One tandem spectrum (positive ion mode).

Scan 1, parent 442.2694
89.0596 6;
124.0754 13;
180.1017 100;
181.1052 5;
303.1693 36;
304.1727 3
Ion C25H36N3O4+, likely [M+H]+ of C25H35N3O4; structure open. Elutes at 222 s.
Peak assignments: 124.0754: C7H10NO+; 180.1017: C10H14NO2+; 303.1693: C17H23N2O3+ loss of C8H13NO

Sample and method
Organism: Homo sapiens
Acquired on: Q Exactive
Study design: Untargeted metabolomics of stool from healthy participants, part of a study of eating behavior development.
Material: stool
Extract: ethanol-water (9:1)
Method: C18 RP-UHPLC, Q Exactive, positive mode
Clinical group: healthy
Study: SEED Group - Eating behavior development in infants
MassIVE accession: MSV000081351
